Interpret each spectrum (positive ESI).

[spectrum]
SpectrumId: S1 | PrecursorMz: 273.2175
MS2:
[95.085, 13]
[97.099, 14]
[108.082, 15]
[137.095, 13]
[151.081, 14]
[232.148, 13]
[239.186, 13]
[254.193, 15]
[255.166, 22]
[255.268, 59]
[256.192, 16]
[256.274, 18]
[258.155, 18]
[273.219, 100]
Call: Losses from the precursor: NH3 to 256.192. Retention 1.2 min.

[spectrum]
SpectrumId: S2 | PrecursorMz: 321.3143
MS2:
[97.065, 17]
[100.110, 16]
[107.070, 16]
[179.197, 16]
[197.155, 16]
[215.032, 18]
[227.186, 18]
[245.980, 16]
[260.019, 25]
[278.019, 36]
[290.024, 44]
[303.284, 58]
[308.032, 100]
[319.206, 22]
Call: Small ions: 107.070 C4H11O3+. Retention 1.3 min.

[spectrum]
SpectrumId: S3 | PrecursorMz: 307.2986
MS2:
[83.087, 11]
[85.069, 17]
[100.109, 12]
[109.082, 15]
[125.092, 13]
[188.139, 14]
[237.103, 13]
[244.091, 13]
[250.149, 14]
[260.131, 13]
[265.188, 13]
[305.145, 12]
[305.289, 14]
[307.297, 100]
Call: Small ions: 83.087 C6H11+. Retention 1.3 min.

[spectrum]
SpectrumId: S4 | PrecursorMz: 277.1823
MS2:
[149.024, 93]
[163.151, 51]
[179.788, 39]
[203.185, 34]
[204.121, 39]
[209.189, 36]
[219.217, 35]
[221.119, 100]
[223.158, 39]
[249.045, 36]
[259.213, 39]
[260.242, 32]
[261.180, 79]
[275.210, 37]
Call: Losses from the precursor: C4H8 to 221.119. Retention 1.3 min.

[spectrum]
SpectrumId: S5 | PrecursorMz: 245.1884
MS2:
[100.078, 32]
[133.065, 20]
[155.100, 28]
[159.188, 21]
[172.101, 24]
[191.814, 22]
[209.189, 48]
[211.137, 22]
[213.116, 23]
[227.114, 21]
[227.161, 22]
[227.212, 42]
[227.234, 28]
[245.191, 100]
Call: Losses from the precursor: C3H2O3 to 159.188. Retention 1.3 min.

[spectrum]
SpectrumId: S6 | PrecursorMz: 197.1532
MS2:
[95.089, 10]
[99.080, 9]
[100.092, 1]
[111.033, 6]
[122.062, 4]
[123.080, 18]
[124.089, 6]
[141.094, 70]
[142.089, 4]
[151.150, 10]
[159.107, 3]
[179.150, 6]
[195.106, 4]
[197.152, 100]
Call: Ion formula probably C12H21O2+. This spectrum alone may not be enough to confirm it. Retention 1.3 min.

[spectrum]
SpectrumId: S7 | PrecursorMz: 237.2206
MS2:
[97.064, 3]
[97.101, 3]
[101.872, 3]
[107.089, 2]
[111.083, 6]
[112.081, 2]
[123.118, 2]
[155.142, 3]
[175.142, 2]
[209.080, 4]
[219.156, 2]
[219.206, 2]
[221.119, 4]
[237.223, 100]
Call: Ion formula probably C16H29O+. Another ion of the same compound would help confirm this. Retention 1.3 min.

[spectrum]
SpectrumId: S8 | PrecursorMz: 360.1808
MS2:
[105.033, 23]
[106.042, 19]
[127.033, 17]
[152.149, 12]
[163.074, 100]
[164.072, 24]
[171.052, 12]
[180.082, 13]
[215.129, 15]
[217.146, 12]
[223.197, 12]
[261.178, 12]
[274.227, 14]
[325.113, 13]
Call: Ion formula probably C20H26NO5+. This scan alone may not settle the call. Retention 1.3 min.
Ranked candidates for C20H22O5 [M+NH4]+: Di(propylene glycol) dibenzoate, CC(COCC(C)OC(=O)c1ccccc1)OC(=O)c1ccccc1 0.30; 2-(2-benzoyloxypropoxy)propyl benzoate, CC(COC(=O)c1ccccc1)OCC(C)OC(=O)c1ccccc1 0.03; something else 0.67
Annotated peaks: 215.129: C11H19O4+ (C9H7NO lost); 180.082: C13H10N+ (C7H16O5 lost); 164.072: C9H10NO2+ (C11H16O3 lost); 163.074: C10H11O2+ (C10H15NO3 lost); 105.033: C7H5O+

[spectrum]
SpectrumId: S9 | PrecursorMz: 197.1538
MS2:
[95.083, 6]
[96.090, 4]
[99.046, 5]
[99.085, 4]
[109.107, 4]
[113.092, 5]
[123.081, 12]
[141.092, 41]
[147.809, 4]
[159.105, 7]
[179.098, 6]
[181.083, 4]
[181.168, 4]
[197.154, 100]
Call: Ion formula probably C12H21O2+. Retention 1.3 min.
Annotated peaks: 197.154: precursor; 141.092: C8H13O2+ (C4H8 lost); 123.081: C8H11O+ (C4H10O lost); 99.046: C5H7O2+ (C7H14 lost)

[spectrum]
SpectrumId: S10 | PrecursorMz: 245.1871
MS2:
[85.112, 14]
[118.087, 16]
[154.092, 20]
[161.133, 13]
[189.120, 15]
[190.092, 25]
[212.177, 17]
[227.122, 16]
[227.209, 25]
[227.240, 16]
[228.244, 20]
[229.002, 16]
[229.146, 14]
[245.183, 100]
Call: Small ions: 118.087 C5H12NO2+. Retention 1.4 min.

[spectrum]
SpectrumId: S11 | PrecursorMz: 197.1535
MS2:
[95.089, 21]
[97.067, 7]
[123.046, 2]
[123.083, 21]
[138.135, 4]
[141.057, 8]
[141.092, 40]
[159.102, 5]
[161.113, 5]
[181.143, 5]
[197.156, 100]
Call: Ion formula probably C12H21O2+. This spectrum alone may not be enough to confirm it. Retention 1.4 min.

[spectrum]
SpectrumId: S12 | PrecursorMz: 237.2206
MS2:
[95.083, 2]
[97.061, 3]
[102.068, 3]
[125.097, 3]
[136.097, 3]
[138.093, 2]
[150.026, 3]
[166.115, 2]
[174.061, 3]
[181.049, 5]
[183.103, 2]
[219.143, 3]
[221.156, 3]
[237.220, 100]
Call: Ion formula probably C16H29O+. Another ion of the same compound would help confirm this. Retention 1.4 min.

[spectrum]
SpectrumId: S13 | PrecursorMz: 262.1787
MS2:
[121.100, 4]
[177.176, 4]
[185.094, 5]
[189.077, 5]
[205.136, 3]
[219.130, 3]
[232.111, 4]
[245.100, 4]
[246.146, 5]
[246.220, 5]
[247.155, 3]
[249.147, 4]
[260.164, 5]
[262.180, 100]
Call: No confident match or formula. Retention 1.4 min.

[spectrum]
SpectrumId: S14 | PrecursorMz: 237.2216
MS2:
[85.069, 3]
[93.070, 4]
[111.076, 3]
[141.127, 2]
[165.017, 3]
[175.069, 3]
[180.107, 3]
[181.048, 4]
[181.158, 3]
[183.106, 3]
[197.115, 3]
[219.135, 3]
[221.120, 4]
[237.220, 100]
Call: Losses from the precursor: C4H8 to 181.158. Small ions: 93.070 C7H9+. Retention 1.4 min.

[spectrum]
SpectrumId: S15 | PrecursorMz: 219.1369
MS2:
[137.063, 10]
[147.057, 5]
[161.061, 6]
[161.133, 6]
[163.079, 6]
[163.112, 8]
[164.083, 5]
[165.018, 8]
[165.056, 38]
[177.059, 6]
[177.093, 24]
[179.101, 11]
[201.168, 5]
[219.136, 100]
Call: Ion formula probably C14H19O2+. This spectrum alone may not be enough to confirm it. Retention 1.4 min.

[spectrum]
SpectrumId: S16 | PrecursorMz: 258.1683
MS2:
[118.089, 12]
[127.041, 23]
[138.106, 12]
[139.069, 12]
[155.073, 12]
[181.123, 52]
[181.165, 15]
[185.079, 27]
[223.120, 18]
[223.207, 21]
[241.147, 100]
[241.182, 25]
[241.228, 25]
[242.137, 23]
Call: Ion formula probably C13H24NO4+. This spectrum alone may not be enough to confirm it. Retention 1.4 min.

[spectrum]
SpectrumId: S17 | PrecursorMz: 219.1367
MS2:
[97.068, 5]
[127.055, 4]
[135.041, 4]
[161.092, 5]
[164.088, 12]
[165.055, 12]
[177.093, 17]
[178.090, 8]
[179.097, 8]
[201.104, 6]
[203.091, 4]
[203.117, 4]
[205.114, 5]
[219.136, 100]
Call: Ion formula probably C14H19O2+. This spectrum alone may not be enough to confirm it. Retention 1.4 min.

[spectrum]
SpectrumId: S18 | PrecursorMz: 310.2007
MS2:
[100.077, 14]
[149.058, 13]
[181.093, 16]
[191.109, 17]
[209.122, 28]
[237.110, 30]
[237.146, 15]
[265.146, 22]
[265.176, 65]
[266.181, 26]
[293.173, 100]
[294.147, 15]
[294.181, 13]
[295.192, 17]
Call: Losses from the precursor: NH3 to 293.173. Retention 1.4 min.

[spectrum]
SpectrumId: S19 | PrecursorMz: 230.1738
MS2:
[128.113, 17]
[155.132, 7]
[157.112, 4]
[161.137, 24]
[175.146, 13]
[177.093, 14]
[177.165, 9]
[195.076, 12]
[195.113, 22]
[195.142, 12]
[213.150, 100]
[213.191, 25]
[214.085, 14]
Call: Ion formula probably C12H24NO3+. Retention 1.4 min.

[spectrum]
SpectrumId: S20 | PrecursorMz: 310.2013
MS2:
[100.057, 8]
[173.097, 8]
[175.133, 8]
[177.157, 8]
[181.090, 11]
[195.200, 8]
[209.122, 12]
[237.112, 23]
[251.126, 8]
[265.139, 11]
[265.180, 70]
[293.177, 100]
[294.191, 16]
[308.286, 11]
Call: Ion formula probably C17H28NO4+. Retention 1.5 min.
Annotated peaks: 293.177: C17H25O4+ (NH3 lost); 265.180: C16H25O3+ (CH3NO lost); 251.126: C14H19O4+ (C3H9N lost); 237.112: C13H17O4+ (C4H11N lost); 175.133: C9H19O3+ (C8H9NO lost)

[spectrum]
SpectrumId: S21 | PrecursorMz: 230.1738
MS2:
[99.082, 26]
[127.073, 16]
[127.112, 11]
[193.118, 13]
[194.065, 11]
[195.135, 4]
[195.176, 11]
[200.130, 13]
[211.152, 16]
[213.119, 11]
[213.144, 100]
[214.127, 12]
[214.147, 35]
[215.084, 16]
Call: Ion formula probably C12H24NO3+. This scan alone may not settle the call. Much of the strong signal is not assigned to this ion. Retention 1.5 min.

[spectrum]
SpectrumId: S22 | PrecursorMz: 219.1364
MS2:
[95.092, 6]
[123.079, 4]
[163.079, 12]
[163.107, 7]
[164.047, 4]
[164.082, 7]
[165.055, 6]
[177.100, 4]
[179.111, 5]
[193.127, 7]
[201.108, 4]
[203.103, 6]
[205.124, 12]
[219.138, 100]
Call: No confident match or formula. Retention 1.5 min.

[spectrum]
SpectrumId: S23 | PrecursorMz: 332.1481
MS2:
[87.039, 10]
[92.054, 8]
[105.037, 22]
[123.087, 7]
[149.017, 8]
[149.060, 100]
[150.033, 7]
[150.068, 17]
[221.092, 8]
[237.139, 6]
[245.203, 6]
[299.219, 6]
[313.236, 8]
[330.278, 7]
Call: Ion formula probably C18H22NO5+. Retention 1.5 min.
Ranked candidates for C18H18O5 [M+NH4]+: Diethylene glycol dibenzoate, O=C(OCCOCCOC(=O)c1ccccc1)c1ccccc1 0.21; something else 0.79
Annotated peaks: 149.060: C9H9O2+ (C9H13NO3 lost)

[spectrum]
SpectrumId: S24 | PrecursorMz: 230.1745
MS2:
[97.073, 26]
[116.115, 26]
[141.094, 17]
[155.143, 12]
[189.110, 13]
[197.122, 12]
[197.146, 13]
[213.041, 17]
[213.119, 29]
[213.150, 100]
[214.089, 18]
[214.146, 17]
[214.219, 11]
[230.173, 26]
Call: Ion formula probably C12H24NO3+. Retention 1.5 min.

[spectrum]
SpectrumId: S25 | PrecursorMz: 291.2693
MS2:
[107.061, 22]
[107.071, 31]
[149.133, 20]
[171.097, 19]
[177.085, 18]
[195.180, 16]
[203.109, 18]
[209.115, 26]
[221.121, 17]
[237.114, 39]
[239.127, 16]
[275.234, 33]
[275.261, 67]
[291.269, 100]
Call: Not annotated. Retention 1.5 min.

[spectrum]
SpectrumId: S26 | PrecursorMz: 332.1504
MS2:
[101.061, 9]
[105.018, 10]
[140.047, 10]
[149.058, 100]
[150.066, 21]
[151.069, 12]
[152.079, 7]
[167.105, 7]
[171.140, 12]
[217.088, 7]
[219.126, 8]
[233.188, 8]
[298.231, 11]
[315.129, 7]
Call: Ion formula C18H22NO5+; adduct and structure open. This scan alone may not settle the call. Retention 1.5 min.
Annotated peaks: 217.088: C13H13O3+ (C5H9NO2 lost); 167.105: C10H15O2+ (C8H7NO3 lost); 149.058: C9H9O2+ (C9H13NO3 lost); 105.018: C3H5O4+; 101.061: C5H9O2+

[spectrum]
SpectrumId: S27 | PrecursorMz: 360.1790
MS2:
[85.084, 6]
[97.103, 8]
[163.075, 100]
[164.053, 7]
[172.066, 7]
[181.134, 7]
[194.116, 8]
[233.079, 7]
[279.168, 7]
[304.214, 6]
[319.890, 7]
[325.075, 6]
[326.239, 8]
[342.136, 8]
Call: Ion formula C20H26NO5+; adduct and structure open. This scan alone may not settle the call. Retention 1.5 min.
Annotated peaks: 233.079: C13H13O4+ (C7H13NO lost); 194.116: C11H16NO2+ (C9H10O3 lost); 163.075: C10H11O2+ (C10H15NO3 lost)

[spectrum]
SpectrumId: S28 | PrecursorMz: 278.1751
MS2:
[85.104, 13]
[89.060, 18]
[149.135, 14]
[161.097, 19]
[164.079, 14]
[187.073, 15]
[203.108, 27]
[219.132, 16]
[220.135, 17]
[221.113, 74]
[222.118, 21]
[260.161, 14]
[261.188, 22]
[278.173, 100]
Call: Ion formula probably C16H24NO3+. Retention 1.6 min.

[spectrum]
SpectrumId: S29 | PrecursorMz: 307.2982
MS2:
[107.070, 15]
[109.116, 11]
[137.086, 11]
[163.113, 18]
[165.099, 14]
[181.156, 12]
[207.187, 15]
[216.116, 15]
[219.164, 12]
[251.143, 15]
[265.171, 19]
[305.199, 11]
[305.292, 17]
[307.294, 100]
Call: No confident match or formula. Retention 1.6 min.

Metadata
Source: Homo sapiens
Acquired on: maXis
Method: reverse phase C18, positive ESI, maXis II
Material: skin swab
Extract: 80% methanol
Clinical group: deceased
Treatment: decomposition of donor body outdoors
Data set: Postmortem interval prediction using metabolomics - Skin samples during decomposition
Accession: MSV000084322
